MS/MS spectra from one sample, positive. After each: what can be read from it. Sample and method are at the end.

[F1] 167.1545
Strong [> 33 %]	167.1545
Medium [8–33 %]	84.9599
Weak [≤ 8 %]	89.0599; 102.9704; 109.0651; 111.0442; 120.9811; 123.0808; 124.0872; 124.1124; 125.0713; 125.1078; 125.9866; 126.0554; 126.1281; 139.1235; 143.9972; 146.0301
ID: Best ion formula, uncertain: C10H19N2+. The call may need more than this one scan. Observed at 6.0 min.

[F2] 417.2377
Strong [> 33 %]	417.2379 [precursor]
Medium [8–33 %]	111.0442 [C6H7O2+]
Weak [≤ 8 %]	55.0548 [C4H7+]; 57.0704 [C4H9+]; 71.0858 [C5H11+]; 81.0701 [C6H9+]; 87.9619; 90.9768; 91.8897; 95.0858 [C7H11+]; 101.0599 [C5H9O2+]; 105.0702 [C8H9+]; 106.0029; 109.1016 [C8H13+]; 129.0549 [C6H9O3+]; 137.0600 [C8H9O2+]; 147.0656; 183.1020 [C10H15O3+]; 201.1127; 233.0803; 351.8042; 355.7076
ID: Best ion formula, uncertain: C19H39NaO6P+. Another ion of the same compound would help confirm this. Confidence 0.61. Observed at 6.1 min.

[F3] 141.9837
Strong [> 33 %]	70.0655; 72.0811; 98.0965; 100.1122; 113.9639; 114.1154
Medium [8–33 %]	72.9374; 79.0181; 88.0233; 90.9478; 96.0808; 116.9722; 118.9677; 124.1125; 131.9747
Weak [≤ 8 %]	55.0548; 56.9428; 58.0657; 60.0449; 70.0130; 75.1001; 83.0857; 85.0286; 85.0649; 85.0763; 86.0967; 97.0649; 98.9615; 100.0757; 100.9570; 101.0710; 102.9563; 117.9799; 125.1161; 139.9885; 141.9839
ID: Fragments with one fitting formula: 79.0181 C5H3O+. Observed at 6.1 min.

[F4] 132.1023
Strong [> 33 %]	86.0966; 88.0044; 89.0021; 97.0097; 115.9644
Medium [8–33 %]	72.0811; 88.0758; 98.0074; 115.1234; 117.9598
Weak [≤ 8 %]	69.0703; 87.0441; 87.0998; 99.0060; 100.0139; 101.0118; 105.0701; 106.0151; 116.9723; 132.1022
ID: Ion C6H14NO2+, likely [M+H]+ of C6H13NO2; structure open. Some main peaks are unassigned, so the spectrum may be mixed. Observed at 6.1 min.

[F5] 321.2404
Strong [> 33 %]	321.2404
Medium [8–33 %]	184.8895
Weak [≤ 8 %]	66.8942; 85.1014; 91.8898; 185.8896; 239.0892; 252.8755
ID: Ion formula C18H34NaO3+; adduct and structure open. Another ion of the same compound would help confirm this. Observed at 6.1 min.

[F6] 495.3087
Strong [> 33 %]	98.9843 [H4O4P+]; 155.0107 [C3H8O5P+]
Medium [8–33 %]	81.0701 [C6H9+]; 95.0856 [C7H11+]; 173.0214 [C3H10O6P+]; 229.0473 [C6H14O7P+]
Weak [≤ 8 %]	67.0547 [C5H7+]; 83.0858 [C6H11+]; 97.1014 [C7H13+]; 109.1015 [C8H13+]; 123.1172; 343.2227
ID: Ion C24H48O8P+, likely [M+H]+ of C24H47O8P; structure open. Likely class: Glycerophospholipids. Confidence 0.99. Observed at 6.1 min.

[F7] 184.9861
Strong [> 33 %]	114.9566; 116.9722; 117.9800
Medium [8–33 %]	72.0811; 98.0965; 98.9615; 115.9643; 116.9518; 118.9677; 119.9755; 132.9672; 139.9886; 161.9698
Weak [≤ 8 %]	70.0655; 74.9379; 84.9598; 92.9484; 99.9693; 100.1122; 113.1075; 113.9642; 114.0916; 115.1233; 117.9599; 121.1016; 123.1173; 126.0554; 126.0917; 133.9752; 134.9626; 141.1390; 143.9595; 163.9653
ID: Reads as inorganic or metal-containing ion. This scan alone may not settle the call. Confidence 0.78. Observed at 6.1 min.

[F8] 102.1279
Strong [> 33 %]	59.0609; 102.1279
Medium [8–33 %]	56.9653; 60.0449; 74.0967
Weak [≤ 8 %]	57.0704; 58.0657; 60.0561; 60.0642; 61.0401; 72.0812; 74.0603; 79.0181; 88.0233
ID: Ion formula C6H16N+; adduct and structure open. Observed at 6.1 min.

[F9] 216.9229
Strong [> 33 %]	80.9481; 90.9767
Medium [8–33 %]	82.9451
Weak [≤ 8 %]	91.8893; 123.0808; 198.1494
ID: Probably not a sample metabolite as such: salt cluster ion, C2O2ClF3Na3+. Confidence 0.97. Observed at 6.1 min.

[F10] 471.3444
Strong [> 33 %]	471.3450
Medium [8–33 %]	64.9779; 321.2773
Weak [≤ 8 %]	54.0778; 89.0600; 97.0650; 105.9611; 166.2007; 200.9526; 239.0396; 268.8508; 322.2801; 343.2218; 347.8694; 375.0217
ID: Best ion formula, uncertain: C28H48NaO4+. Another ion of the same compound would help confirm this. Observed at 6.1 min.

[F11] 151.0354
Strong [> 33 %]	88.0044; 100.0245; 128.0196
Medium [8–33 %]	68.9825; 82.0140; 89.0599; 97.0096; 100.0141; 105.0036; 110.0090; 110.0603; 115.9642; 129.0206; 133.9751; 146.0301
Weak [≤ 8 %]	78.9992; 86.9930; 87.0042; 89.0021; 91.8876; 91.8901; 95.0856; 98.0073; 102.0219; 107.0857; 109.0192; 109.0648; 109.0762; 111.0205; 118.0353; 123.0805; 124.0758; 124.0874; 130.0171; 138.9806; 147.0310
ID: Probably not a sample metabolite as such: magnesium adduct ion, MgC5H7N2O2+. This scan alone may not settle the call. Confidence 0.80. Observed at 6.1 min.

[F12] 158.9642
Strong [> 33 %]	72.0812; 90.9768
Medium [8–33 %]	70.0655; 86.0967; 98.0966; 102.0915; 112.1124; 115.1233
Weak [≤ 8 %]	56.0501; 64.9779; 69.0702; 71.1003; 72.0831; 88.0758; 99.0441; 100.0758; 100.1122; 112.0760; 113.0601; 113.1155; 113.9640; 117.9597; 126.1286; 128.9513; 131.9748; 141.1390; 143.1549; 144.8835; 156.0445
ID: Unassigned. Observed at 6.2 min.

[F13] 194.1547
Strong [> 33 %]	135.1172 [C10H15+ (C2H5NO lost)]
Medium [8–33 %]	58.0656 [C3H8N+ (C9H12O lost)]; 89.0599; 93.0701 [C7H9+ (C5H11NO lost)]; 107.0858 [C8H11+ (C4H9NO lost)]; 133.0863; 135.0444; 136.1207; 194.1547 [precursor]
Weak [≤ 8 %]	60.0449 [C2H6NO+ (C10H14 lost)]; 85.9453; 91.8899; 107.0705; 113.9639; 121.1016 [C9H13+ (C3H7NO lost)]; 124.0874; 126.9723; 131.9513; 149.0601; 149.9618; 152.0823; 152.1436 [C10H18N+ (C2H2O lost)]; 172.9783
ID: Best ion formula, uncertain: C12H20NO+. The call may need more than this one scan. Confidence 0.71. Observed at 6.2 min.

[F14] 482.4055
Strong [> 33 %]	89.0598; 133.0863; 283.1754 [C12H27O7+ (C13H29N lost)]
Medium [8–33 %]	177.1125
Weak [≤ 8 %]	90.0631; 134.0895; 195.1231; 239.1490; 284.1786
ID: Ion C25H56NO7+, likely [M+NH4]+ of C25H52O7; structure open. Likely class: Organooxygen compounds. Confidence 0.88. Observed at 6.2 min.
Structure candidates for C25H52O7 [M+NH4]+, most likely first: CCCCCCCCCCCCCOCCOCCOCCOCCOCCOCCO (0.27); CCCCCCCCCCCC(C)OCCOCCOCCOCCOCCOCCO (in silico) (0.08); not listed (0.65)

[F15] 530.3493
Strong [> 33 %]	133.1016 [C10H13+]
Medium [8–33 %]	111.0807 [C7H11O+]; 134.1049; 149.0966 [C10H13O+]; 153.0914 [C9H13O2+]; 171.1019 [C9H15O3+]; 189.1127 [C9H17O4+]
Weak [≤ 8 %]	57.0704 [C4H9+]; 69.0703 [C5H9+]; 81.0702 [C6H9+]; 85.0649 [C5H9O+]; 91.0544 [C7H7+]; 105.0700 [C8H9+]; 123.0805 [C8H11O+]; 127.0757 [C7H11O2+]; 276.0939; 318.1469; 341.3622; 368.7478; 416.0223; 465.3966; 467.2834; 470.0023
ID: Ion C31H48NO6+, likely [M+NH4]+ of C31H44O6; structure open. Likely class: Benzene and substituted derivatives. Confidence 0.87. Observed at 6.2 min.

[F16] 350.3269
Strong [> 33 %]	89.0598; 151.0968 [C6H15O4+ (C13H29N lost)]
Medium [8–33 %]	133.0863
Weak [≤ 8 %]	90.0632; 107.0706 [C4H11O3+]; 152.1002
ID: Tentatively 2-[2-(2-tridecoxyethoxy)ethoxy]ethanol, CCCCCCCCCCCCCOCCOCCOCCO or a related isomer (C19H40O4, [M+NH4]+). Likely class: Organooxygen compounds. Confidence 0.50. Observed at 6.3 min.
Structure candidates for C19H40O4 [M+NH4]+, most likely first: 2-[2-(2-tridecoxyethoxy)ethoxy]ethanol, CCCCCCCCCCCCCOCCOCCOCCO (0.50); 2-[2-(2-tridecan-2-yloxyethoxy)ethoxy]ethanol, CCCCCCCCCCCC(C)OCCOCCOCCO (0.09); not listed (0.41)

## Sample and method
Source: Homo sapiens
MS platform: Q Exactive
Preparation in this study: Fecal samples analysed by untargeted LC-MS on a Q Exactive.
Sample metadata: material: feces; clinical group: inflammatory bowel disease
Project: IBD Stool Samples Metabolomics
Tags: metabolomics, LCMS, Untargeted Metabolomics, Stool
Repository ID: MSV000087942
